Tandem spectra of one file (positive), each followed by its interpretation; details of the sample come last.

dict(spectrum="F1", prec_mz=174.0584, precursor_charge="1+", mass=[51.0619, 55.0184, 56.0216, 72.0810, 84.0810, 86.0601, 99.0441, 100.0762, 102.0373, 113.9638, 115.0215, 131.9739, 132.0480, 132.0807, 149.9418, 149.9783, 156.1382, 174.0573], int=[3.18, 100.00, 3.59, 5.63, 6.13, 9.13, 24.99, 4.18, 7.18, 6.15, 26.56, 5.83, 72.27, 5.73, 5.51, 3.92, 5.62, 7.43], ion=["", "C3H3O+ (loss of C4H9NOS)", "", "C4H10N+ (loss of C3H2O2S)", "C5H10N+ (loss of C2H2O2S)", "C4H8NO+ (loss of C3H4OS)", "C5H7O2+ (loss of C2H5NS)", "C5H10NO+ (loss of C2H2OS)", "C4H8NS+ (loss of C3H4O2)", "", "C5H7OS+ (loss of C2H5NO)", "", "C5H10NOS+ (loss of C2H2O)", "", "", "", "", "precursor"])
-> Best ion formula, uncertain: C7H12NO2S+. RT 0.7 min.
Candidates for C7H11NO2S [M+H]+, with the chance of each: S-(2-acetamidoethyl) prop-2-enethioate, C=CC(=O)SCCNC(C)=O (23%); other (77%)

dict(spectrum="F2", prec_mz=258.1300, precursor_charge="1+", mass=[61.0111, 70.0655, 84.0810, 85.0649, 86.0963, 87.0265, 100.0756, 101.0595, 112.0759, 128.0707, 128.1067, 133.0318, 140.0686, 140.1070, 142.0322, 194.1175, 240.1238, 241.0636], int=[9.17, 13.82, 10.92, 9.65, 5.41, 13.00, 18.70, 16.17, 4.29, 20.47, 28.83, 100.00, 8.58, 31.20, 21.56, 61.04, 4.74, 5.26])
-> Best ion formula, uncertain: C10H21NNaO5+. Another ion of the same compound would help confirm this. RT 0.6 min.

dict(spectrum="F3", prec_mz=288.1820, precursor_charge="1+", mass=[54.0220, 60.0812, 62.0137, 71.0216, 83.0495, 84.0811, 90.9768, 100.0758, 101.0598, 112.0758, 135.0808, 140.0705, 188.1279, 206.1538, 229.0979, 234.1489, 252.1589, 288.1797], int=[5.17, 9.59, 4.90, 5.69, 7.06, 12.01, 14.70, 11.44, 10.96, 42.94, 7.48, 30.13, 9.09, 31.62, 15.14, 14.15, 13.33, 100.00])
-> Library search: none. No confident formula. Low-mass fragments fit 140.0705 C7H10NO2+, 112.0758 C6H10NO+, 101.0598 C5H9O2+, 100.0758 C5H10NO+, 84.0811 C5H10N+, 83.0495 C5H7O+, 60.0812 C3H10N+. Possible markers: 84.0811 (lysine or pipecolate immonium). RT 2.0 min.

dict(spectrum="F4", prec_mz=184.0940, precursor_charge="1+", mass=[69.0338, 70.0654, 83.0493, 84.0808, 85.0284, 86.0965, 114.0914, 119.0188, 125.0210, 138.0552, 140.0343, 143.0190, 156.9748, 166.0497, 166.0857, 166.0977, 174.9854, 184.0956], int=[31.89, 13.63, 15.29, 11.01, 12.97, 9.43, 44.65, 9.64, 100.00, 12.58, 10.73, 9.42, 31.75, 37.19, 10.33, 10.55, 20.82, 37.77], ion=["C4H5O+ (loss of C3H10NNaO2)", "C4H8N+ (loss of C3H7NaO3)", "C5H7O+ (loss of C2H8NNaO2)", "C5H10N+ (loss of C2H5NaO3)", "C4H5O2+ (loss of C3H10NNaO)", "C5H12N+ (loss of C2H3NaO3)", "C6H12NO+ (loss of CH3NaO2)", "", "C4H6NaO3+ (loss of C3H9N)", "", "", "", "", "", "", "", "", "precursor"])
-> Likely formula C7H15NO3 ([M+Na]+, ion C7H15NNaO3+). Another ion of the same compound would help confirm this. RT 0.2 min.

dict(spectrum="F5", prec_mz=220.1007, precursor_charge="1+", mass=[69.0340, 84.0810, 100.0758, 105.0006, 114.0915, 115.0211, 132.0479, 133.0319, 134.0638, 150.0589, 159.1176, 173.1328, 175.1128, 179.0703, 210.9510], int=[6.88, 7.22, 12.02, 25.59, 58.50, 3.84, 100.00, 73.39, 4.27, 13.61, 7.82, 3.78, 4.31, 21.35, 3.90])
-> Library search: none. Ranked ion formulas (unconfirmed): C9H18NO3S+ (78% of fragment height). If right, neutral C9H17NO3S, [M+H]+. If C9H18NO3S+: peaks explained: 150.0589 C5H12NO2S+, 134.0638 C5H12NOS+, 133.0319 C5H9O2S+, 132.0479 C5H10NOS+, 114.0915 C6H12NO+, 105.0006 C3H5O2S+, 100.0758 C5H10NO+, 84.0810 C5H10N+, 69.0340 C4H5O+. RT 2.4 min.

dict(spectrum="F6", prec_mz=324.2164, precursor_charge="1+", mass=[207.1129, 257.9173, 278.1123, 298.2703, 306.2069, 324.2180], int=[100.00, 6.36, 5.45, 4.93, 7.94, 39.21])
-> Best ion formula, uncertain: C18H30NO4+. Some main peaks are unassigned, so the spectrum may be mixed. RT 1.7 min.

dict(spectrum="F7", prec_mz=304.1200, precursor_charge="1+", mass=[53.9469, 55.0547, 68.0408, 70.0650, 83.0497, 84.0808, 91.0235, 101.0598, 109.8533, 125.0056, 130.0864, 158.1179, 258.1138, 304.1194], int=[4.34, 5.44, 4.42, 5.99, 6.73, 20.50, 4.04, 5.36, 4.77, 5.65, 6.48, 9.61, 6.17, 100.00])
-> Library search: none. Ranked ion formulas (unconfirmed): C13H22NO5S+ (67% of fragment height). Low-mass fragments fit 158.1179 C8H16NO2+, 130.0864 C6H12NO2+, 101.0598 C5H9O2+, 84.0808 C5H10N+, 83.0497 C5H7O+, 70.0650 C4H8N+, 55.0547 C4H7+. Possible markers: 84.0808 (lysine or pipecolate immonium), 70.0650 (proline immonium). RT 0.7 min.

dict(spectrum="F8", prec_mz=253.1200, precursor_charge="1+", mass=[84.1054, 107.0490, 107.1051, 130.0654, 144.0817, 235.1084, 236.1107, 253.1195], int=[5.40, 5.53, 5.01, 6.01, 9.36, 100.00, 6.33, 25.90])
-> Best ion formula, uncertain: C12H22KO3+. Another ion of the same compound would help confirm this. RT 2.8 min.

dict(spectrum="F9", prec_mz=310.2500, precursor_charge="1+", mass=[62.8849, 70.0657, 72.0811, 74.0133, 74.0800, 84.0812, 86.0965, 96.0810, 109.0652, 113.1074, 170.1536, 177.0271, 211.0870, 237.0927, 243.9262, 265.0861, 267.1353, 296.9265], int=[2.30, 3.51, 26.10, 2.09, 2.27, 8.36, 18.97, 23.22, 2.68, 100.00, 10.69, 2.62, 12.06, 3.16, 2.33, 8.94, 2.84, 2.68], ion=["", "", "C4H10N+", "", "", "C5H10N+", "C5H12N+", "C6H10N+", "", "C6H13N2+ (loss of C11H19NO2)", "C10H20NO+ (loss of C7H12N2O)", "", "", "", "", "", "", ""])
-> Best ion formula, uncertain: C17H32N3O2+. RT 2.8 min.

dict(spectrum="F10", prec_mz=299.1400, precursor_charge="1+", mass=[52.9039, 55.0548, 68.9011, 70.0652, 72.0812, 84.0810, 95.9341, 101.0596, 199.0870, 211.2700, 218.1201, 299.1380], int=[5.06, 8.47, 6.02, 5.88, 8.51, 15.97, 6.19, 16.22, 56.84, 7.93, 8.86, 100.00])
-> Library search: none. No confident formula. Low-mass fragments fit 101.0596 C5H9O2+, 84.0810 C5H10N+, 72.0812 C4H10N+, 70.0652 C4H8N+, 55.0548 C4H7+. Possible markers: 84.0810 (lysine or pipecolate immonium). RT 2.2 min.

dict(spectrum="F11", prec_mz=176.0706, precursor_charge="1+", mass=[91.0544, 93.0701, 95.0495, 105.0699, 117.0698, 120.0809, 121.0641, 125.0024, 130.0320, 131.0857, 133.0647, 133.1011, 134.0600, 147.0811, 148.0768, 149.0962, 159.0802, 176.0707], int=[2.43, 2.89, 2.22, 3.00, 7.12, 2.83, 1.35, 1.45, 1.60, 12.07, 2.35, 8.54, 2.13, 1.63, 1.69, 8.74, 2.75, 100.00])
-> Best ion formula, uncertain: C10H10NO2+. RT 2.6 min.

dict(spectrum="F12", prec_mz=387.2789, precursor_charge="1+", mass=[69.9564, 72.0811, 84.0810, 96.0810, 113.1074, 168.9283, 170.1537, 262.1053, 287.1392, 310.2513, 359.1750], int=[4.60, 30.03, 13.22, 13.29, 100.00, 5.17, 6.56, 6.67, 6.69, 11.29, 7.09], ion=["", "C4H10N+", "C5H10N+", "C6H10N+", "C6H13N2+", "", "", "", "", "", ""])
-> Best ion formula, uncertain: C27H35N2+. RT 2.8 min.
Candidates for C27H34N2 [M+H]+, with the chance of each: CN1CCCC2C(c3ccccc3)C(C3=NCCCC3)C(c3ccccc3)CC21 (11%); CN1CCN(CCCCC2CCc3c(ccc4c3ccc3ccccc34)C2)CC1 (3%); other (86%)

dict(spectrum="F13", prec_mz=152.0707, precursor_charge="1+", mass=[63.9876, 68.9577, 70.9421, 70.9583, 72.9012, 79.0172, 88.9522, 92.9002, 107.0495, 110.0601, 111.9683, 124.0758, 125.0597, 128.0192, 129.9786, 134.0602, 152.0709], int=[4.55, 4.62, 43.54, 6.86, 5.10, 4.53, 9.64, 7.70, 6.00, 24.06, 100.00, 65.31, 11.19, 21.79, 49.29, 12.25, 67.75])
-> Ion formula C8H10NO2+; adduct and structure open. Another ion of the same compound would help confirm this. RT 0.8 min.

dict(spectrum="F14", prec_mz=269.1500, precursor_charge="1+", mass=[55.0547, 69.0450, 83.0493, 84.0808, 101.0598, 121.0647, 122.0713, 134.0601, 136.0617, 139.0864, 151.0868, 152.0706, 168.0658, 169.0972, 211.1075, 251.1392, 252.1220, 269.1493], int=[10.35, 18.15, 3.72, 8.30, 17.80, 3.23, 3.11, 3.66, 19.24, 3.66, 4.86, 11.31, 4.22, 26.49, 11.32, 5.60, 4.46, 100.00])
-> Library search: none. No confident formula. Precursor loses H2O to 251.1392. Low-mass fragments fit 169.0972 C8H13N2O2+, 168.0658 C8H10NO3+, 152.0706 C8H10NO2+, 151.0868 C8H11N2O+, 136.0617 C5H6N5+, 122.0713 C6H8N3+, 121.0647 C8H9O+, 101.0598 C5H9O2+, 84.0808 C5H10N+, 83.0493 C5H7O+, 69.0450 C3H5N2+, 55.0547 C4H7+. Possible markers: 136.0617 (protonated adenine), 84.0808 (lysine or pipecolate immonium). RT 0.5 min.

dict(spectrum="F15", prec_mz=358.2816, precursor_charge="1+", mass=[72.0812, 83.9820, 84.0813, 85.0654, 86.0966, 102.0916, 144.1134, 170.1545, 198.1497, 281.8417, 358.2819], int=[36.08, 2.05, 12.32, 2.09, 17.64, 21.50, 49.73, 14.82, 5.11, 2.29, 100.00], ion=["C4H10N+", "", "C5H10N+", "C5H9O+", "C5H12N+", "C5H12NO+", "C6H14N3O+", "C10H20NO+ (loss of C7H16N4O2)", "C11H20NO2+ (loss of C6H16N4O)", "", "precursor"])
-> Best ion formula, uncertain: C17H36N5O3+. This scan alone may not settle the call. RT 3.0 min.

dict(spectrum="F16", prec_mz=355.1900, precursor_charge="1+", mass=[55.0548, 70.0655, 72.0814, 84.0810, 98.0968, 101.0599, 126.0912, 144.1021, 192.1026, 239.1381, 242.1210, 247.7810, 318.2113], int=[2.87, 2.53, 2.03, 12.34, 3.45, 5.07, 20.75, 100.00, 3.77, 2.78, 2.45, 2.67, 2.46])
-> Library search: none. Ranked ion formulas (unconfirmed): C14H31N2O6S+ (87% of fragment height). Low-mass fragments fit 144.1021 C7H14NO2+, 126.0912 C7H12NO+, 101.0599 C5H9O2+, 84.0810 C5H10N+. RT 2.4 min.

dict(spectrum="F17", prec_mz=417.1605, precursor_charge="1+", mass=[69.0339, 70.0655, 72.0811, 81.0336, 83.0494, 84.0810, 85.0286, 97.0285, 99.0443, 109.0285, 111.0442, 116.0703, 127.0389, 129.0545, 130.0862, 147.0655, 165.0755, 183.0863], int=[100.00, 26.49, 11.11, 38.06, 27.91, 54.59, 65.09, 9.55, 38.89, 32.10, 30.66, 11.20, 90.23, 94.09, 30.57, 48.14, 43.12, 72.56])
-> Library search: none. Ranked ion formulas (unconfirmed): C16H25N4O9+ (100% of fragment height). Low-mass fragments fit 147.0655 C6H11O4+, 130.0862 C6H12NO2+, 129.0545 C6H9O3+, 127.0389 C6H7O3+, 116.0703 C5H10NO2+, 111.0442 C6H7O2+, 109.0285 C6H5O2+, 99.0443 C5H7O2+, 97.0285 C5H5O2+, 85.0286 C4H5O2+, 84.0810 C5H10N+, 83.0494 C5H7O+, 81.0336 C5H5O+, 72.0811 C4H10N+, 70.0655 C4H8N+, 69.0339 C4H5O+. Possible markers: 84.0810 (lysine or pipecolate immonium), 70.0655 (proline immonium). RT 0.4 min.

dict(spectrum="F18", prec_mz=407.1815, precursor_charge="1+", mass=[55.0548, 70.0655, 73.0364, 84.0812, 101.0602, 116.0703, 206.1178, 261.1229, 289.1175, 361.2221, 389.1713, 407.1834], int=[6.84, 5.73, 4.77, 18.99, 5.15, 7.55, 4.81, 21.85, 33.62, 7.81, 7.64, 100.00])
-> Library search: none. Ranked ion formulas (unconfirmed): C20H27N2O7+ (86% of fragment height). If right, neutral C20H26N2O7, [M+H]+. If C20H27N2O7+: fragment formulas: 389.1713 C20H25N2O6+, 289.1175 C15H17N2O4+, 261.1229 C14H17N2O3+, 206.1178 C12H16NO2+, 116.0703 C5H10NO2+, 101.0602 C5H9O2+, 84.0812 C5H10N+, 70.0655 C4H8N+, 55.0548 C4H7+. Precursor loses H2O to 389.1713. RT 2.5 min.

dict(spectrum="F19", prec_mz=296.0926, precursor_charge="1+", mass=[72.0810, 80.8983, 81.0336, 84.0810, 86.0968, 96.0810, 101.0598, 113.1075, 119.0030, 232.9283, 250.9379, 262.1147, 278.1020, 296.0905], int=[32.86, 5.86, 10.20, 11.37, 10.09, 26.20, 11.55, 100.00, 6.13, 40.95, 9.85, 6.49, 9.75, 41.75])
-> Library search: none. No confident formula. Low-mass fragments fit 113.1075 C6H13N2+, 101.0598 C5H9O2+, 96.0810 C6H10N+, 86.0968 C5H12N+, 84.0810 C5H10N+, 81.0336 C5H5O+, 72.0810 C4H10N+. RT 2.5 min.

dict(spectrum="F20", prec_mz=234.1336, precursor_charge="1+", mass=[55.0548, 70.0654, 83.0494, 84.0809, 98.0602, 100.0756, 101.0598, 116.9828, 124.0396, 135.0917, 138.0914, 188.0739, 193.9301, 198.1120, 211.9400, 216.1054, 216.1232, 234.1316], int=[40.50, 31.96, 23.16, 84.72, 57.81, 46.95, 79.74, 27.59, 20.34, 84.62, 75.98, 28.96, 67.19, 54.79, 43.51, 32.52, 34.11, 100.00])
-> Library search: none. No confident formula. Precursor loses H2O to 216.1232, 2 H2O to 198.1120. Low-mass fragments fit 135.0917 C8H11N2+, 101.0598 C5H9O2+, 100.0756 C5H10NO+, 98.0602 C5H8NO+, 84.0809 C5H10N+, 83.0494 C5H7O+, 70.0654 C4H8N+, 55.0548 C4H7+. Possible markers: 84.0809 (lysine or pipecolate immonium), 70.0654 (proline immonium). RT 0.4 min.

dict(spectrum="F21", prec_mz=338.2411, precursor_charge="1+", mass=[52.0233, 55.0550, 62.9377, 72.0811, 84.0812, 101.0600, 110.0605, 141.0663, 147.9365, 150.1570, 195.0773, 198.2347, 213.0882, 221.1657, 238.1271, 338.2413], int=[1.87, 3.03, 2.08, 2.80, 4.25, 3.71, 3.17, 3.69, 2.57, 2.64, 10.33, 2.55, 4.15, 6.11, 4.64, 100.00], ion=["", "C4H7+", "", "C4H10N+", "C5H10N+", "C5H9O2+", "C6H8NO+", "C6H9N2O2+ (loss of C10H24NNaO)", "", "", "", "", "", "C13H21N2O+ (loss of C3H12NNaO2)", "", "precursor"])
-> Likely formula C16H33N3O3 ([M+Na]+, ion C16H33N3NaO3+). Likely class: Carboxylic acids and derivatives. Another ion of the same compound would help confirm this. RT 2.4 min.

dict(spectrum="F22", prec_mz=307.9846, precursor_charge="1+", mass=[51.9021, 64.0087, 64.9999, 233.9491, 237.9791, 265.9759, 267.9907, 279.9901, 298.0007, 307.9854], int=[19.07, 21.37, 17.36, 30.85, 82.33, 25.67, 27.02, 100.00, 24.04, 96.26], ion=["", "", "", "", "", "C10H5Cl2F3N+ (loss of C2H2O)", "", "C11H7Cl2F3N+ (loss of CO)", "", "precursor"])
-> Best ion formula, uncertain: C12H7Cl2F3NO+. RT 1.5 min.
Candidates for C12H6Cl2F3NO [M+H]+, with the chance of each: O=Cc1cccn1-c1c(Cl)cc(C(F)(F)F)cc1Cl (39%); other (61%)

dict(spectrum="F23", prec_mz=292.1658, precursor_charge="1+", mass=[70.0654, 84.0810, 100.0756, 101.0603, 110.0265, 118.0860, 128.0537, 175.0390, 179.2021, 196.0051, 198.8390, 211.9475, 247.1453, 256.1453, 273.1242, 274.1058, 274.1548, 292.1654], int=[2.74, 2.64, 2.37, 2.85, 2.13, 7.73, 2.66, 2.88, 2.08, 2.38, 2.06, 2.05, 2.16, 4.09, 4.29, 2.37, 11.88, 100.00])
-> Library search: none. Ranked ion formulas (unconfirmed): C15H22N3O3+ (52% of fragment height). If right, neutral C15H21N3O3, [M+H]+. If C15H22N3O3+: fragments: 274.1548 C15H20N3O2+, 256.1453 C15H18N3O+, 247.1453 C14H19N2O2+, 175.0390 C10H7O3+, 118.0860 C5H12NO2+, 101.0603 C5H9O2+, 100.0756 C5H10NO+, 84.0810 C5H10N+, 70.0654 C4H8N+. Precursor loses H2O to 274.1548, 2 H2O to 256.1453, CH3NO to 247.1453. RT 2.4 min.

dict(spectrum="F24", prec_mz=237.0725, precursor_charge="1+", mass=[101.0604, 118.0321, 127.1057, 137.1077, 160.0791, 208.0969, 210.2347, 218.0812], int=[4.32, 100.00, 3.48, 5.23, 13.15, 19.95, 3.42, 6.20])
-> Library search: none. Ranked ion formulas (unconfirmed): C8H17N2O2S2+ (63% of fragment height). If right, neutral C8H16N2O2S2, [M+H]+. If C8H17N2O2S2+: assigned ions: 160.0791 C7H14NOS+, 137.1077 C8H13N2+, 118.0321 C4H8NOS+, 101.0604 C5H9O2+. RT 1.6 min.

dict(spectrum="F25", prec_mz=287.0700, precursor_charge="1+", mass=[70.0657, 72.0815, 84.0812, 98.0603, 100.0761, 101.0600, 138.0372, 142.1227, 150.0706, 171.1494, 187.0875, 209.0929, 229.0644, 241.0648, 259.0748, 287.0705], int=[26.81, 10.30, 36.55, 10.02, 36.69, 7.36, 61.23, 7.75, 7.60, 10.22, 8.83, 8.21, 12.37, 37.28, 100.00, 13.53], ion=["C4H8N+", "C4H10N+", "C5H10N+", "C5H8NO+ (loss of C6H7NO4S)", "C5H10NO+ (loss of C6H5NO4S)", "C5H9O2+ (loss of C6H6N2O3S)", "C7H8NS+ (loss of C4H7NO5)", "", "", "", "C11H11N2O+ (loss of H4O4S)", "C10H13N2O3+ (loss of CH2O2S)", "C9H13N2O3S+ (loss of C2H2O2)", "C10H13N2O3S+ (loss of CH2O2)", "C10H15N2O4S+ (loss of CO)", "precursor"])
-> Ion formula C11H15N2O5S+; adduct and structure open. This scan alone may not settle the call. RT 0.6 min.

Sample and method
Source: Rattus norvegicus
Mass spectrometer: Q Exactive
Preparation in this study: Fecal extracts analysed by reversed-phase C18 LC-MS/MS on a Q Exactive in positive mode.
Material: feces
Treatment: prebiotic diet
Data set: ONR Primary - Rat - fecal
Accession: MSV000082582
